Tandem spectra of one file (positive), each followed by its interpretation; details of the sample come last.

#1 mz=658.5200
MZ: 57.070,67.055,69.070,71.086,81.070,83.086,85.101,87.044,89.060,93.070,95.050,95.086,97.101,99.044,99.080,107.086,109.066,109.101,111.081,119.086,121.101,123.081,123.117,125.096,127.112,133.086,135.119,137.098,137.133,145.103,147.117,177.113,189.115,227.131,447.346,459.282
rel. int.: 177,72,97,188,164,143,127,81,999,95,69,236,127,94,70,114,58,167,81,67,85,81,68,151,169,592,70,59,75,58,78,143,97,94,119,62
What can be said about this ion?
Ion formula probably C37H72NO8+. The call may need more than this one scan. Observed at 5.5 min.
Assigned peaks: 57.070: C4H9+; 67.055: C5H7+; 69.070: C5H9+; 71.086: C5H11+; 81.070: C6H9+; 83.086: C6H11+; 85.101: C6H13+; 87.044: C4H7O2+; 93.070: C7H9+; 95.050: C6H7O+; 95.086: C7H11+; 97.101: C7H13+; 99.044: C5H7O2+; 99.080: C6H11O+; 107.086: C8H11+; 109.066: C7H9O+; 109.101: C8H13+; 111.081: C7H11O+; 119.086: C9H11+; 121.101: C9H13+; 123.117: C9H15+; 127.112: C8H15O+; 137.133: C10H17+; 147.117: C11H15+
Possible structures for C37H68O8 [M+NH4]+ (probability): CCCCC(CC)C(=O)OCC(COC(=O)C(CC)CCCC)(COC(=O)C(CC)CCCC)COC(=O)C(CC)CCCC, p=0.19; CCCC(CCC)C(=O)OCC(COC(=O)C(CCC)CCC)(COC(=O)C(CCC)CCC)COC(=O)C(CCC)CCC, p=0.06; not listed, p=0.75

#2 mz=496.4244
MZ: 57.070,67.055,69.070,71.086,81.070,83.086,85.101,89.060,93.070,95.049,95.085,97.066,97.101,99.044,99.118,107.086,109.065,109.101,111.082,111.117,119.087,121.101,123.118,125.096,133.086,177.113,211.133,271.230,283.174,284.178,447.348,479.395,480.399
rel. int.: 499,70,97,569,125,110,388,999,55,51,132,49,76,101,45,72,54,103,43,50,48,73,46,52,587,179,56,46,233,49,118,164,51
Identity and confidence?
[M+NH4]+ of C26H54O7; a weak lead is 3,6,9,12,15,18-Hexaoxadotriacontan-1-ol, CCCCCCCCCCCCCCOCCOCCOCCOCCOCCOCCO or something close to it. Observed at 5.5 min.
Assigned peaks: 57.070: C4H9+; 67.055: C5H7+; 69.070: C5H9+; 71.086: C5H11+; 81.070: C6H9+; 83.086: C6H11+; 85.101: C6H13+; 93.070: C7H9+; 95.049: C6H7O+; 95.085: C7H11+; 97.066: C6H9O+; 97.101: C7H13+; 99.044: C5H7O2+; 99.118: C7H15+; 107.086: C8H11+; 109.065: C7H9O+; 109.101: C8H13+; 111.082: C7H11O+; 111.117: C8H15+; 121.101: C9H13+; 211.133: C12H19O3+; 283.174: C12H27O7+; 479.395: C26H55O7+ (loss of NH3)
Possible structures for C26H54O7 [M+NH4]+ (probability): 3,6,9,12,15,18-Hexaoxadotriacontan-1-ol, CCCCCCCCCCCCCCOCCOCCOCCOCCOCCOCCO, p=0.64; not listed, p=0.36

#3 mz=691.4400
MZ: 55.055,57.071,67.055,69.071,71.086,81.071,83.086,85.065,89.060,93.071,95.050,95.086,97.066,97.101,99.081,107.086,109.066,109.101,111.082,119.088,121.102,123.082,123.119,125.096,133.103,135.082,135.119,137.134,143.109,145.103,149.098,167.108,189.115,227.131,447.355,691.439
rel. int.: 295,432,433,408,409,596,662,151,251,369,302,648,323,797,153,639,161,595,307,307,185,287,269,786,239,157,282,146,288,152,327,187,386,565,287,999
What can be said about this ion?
Small ions: 137.134 C10H17+, 135.082 C9H11O+, 121.102 C9H13+, 111.082 C7H11O+, 109.101 C8H13+, 109.066 C7H9O+, 107.086 C8H11+, 97.101 C7H13+, 97.066 C6H9O+, 95.086 C7H11+, 95.050 C6H7O+, 93.071 C7H9+, 89.060 C4H9O2+, 83.086 C6H11+, 81.071 C6H9+, 71.086 C5H11+, 69.071 C5H9+, 67.055 C5H7+, 57.071 C4H9+, 55.055 C4H7+. Formula: undetermined. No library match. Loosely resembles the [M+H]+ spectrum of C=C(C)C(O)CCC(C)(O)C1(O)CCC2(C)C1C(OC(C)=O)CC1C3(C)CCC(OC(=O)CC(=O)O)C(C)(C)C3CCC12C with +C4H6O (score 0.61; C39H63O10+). Observed at 5.5 min.

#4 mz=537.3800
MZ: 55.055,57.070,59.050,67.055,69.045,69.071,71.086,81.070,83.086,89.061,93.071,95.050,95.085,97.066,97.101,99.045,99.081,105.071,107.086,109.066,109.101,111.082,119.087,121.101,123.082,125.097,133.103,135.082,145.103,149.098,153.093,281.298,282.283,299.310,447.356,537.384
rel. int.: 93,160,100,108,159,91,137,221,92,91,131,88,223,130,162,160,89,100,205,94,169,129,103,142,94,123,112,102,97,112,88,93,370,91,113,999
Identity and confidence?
Small ions: 121.101 C9H13+, 119.087 C9H11+, 111.082 C7H11O+, 109.101 C8H13+, 109.066 C7H9O+, 107.086 C8H11+, 105.071 C8H9+, 99.081 C6H11O+, 99.045 C5H7O2+, 97.101 C7H13+, 97.066 C6H9O+, 95.085 C7H11+, 95.050 C6H7O+, 93.071 C7H9+, 89.061 C4H9O2+, 83.086 C6H11+, 81.070 C6H9+, 71.086 C5H11+, 69.071 C5H9+, 69.045 C3H5N2+, 67.055 C5H7+, 59.050 C3H7O+, 57.070 C4H9+, 55.055 C4H7+. Formula: undetermined. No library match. Observed at 5.5 min.

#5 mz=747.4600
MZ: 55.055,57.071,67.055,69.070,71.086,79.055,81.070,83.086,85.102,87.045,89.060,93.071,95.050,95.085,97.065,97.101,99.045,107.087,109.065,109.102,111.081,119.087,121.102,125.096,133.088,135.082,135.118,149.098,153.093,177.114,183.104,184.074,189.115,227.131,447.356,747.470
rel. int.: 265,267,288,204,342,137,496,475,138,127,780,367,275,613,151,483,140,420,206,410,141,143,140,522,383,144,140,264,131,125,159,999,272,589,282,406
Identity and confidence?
Small ions: 121.102 C9H13+, 111.081 C7H11O+, 109.102 C8H13+, 107.087 C8H11+, 97.101 C7H13+, 95.085 C7H11+, 95.050 C6H7O+, 93.071 C7H9+, 89.060 C4H9O2+, 87.045 C4H7O2+, 85.102 C6H13+, 83.086 C6H11+, 81.070 C6H9+, 79.055 C6H7+, 71.086 C5H11+, 69.070 C5H9+, 67.055 C5H7+, 57.071 C4H9+, 55.055 C4H7+. Formula: undetermined. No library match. Observed at 5.5 min.

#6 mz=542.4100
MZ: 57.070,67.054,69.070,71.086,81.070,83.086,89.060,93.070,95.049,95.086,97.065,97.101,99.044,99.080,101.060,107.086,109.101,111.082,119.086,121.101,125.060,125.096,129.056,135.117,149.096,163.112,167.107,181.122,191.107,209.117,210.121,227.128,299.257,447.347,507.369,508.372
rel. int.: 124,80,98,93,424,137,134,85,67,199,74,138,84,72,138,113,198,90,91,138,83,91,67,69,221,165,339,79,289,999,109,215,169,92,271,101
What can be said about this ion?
Small ions: 135.117 C10H15+, 121.101 C9H13+, 119.086 C9H11+, 111.082 C7H11O+, 109.101 C8H13+, 107.086 C8H11+, 97.101 C7H13+, 95.086 C7H11+, 93.070 C7H9+, 89.060 C4H9O2+, 83.086 C6H11+, 81.070 C6H9+, 71.086 C5H11+, 69.070 C5H9+, 67.054 C5H7+, 57.070 C4H9+. Formula: undetermined. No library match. Observed at 5.5 min.

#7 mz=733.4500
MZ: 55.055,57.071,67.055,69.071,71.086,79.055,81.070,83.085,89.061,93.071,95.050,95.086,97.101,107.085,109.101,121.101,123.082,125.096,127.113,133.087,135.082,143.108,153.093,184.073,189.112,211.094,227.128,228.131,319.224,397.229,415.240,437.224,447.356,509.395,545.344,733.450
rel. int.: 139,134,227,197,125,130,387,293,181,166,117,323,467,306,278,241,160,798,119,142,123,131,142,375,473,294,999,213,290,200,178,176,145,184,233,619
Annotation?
Small ions: 121.101 C9H13+, 109.101 C8H13+, 107.085 C8H11+, 97.101 C7H13+, 95.086 C7H11+, 93.071 C7H9+, 89.061 C4H9O2+, 83.085 C6H11+, 81.070 C6H9+, 79.055 C6H7+, 71.086 C5H11+, 69.071 C5H9+, 67.055 C5H7+, 57.071 C4H9+, 55.055 C4H7+. Formula: undetermined. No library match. Observed at 5.5 min.

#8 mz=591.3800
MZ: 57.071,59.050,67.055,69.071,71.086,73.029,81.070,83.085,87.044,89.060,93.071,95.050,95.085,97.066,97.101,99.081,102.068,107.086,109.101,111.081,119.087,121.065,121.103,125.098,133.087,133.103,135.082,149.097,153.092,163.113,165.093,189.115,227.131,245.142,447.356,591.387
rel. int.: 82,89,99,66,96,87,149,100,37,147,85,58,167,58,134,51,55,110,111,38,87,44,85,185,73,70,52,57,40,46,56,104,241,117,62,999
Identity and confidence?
Small ions: 163.113 C11H15O+, 119.087 C9H11+, 109.101 C8H13+, 107.086 C8H11+, 99.081 C6H11O+, 97.101 C7H13+, 97.066 C6H9O+, 95.085 C7H11+, 95.050 C6H7O+, 93.071 C7H9+, 89.060 C4H9O2+, 87.044 C4H7O2+, 83.085 C6H11+, 81.070 C6H9+, 73.029 C3H5O2+, 71.086 C5H11+, 69.071 C5H9+, 67.055 C5H7+, 59.050 C3H7O+, 57.071 C4H9+. Formula: undetermined. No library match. Observed at 5.5 min.

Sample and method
Species: Homo sapiens
Mass spectrometer: Q Exactive
Study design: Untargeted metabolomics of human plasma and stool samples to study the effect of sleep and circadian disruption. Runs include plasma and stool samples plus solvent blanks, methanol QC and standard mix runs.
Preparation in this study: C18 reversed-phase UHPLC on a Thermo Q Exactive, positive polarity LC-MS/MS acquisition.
Material: feces
Method: C18 RP-UHPLC, positive mode, Q Exactive
Study: ONR HumanStudy
MassIVE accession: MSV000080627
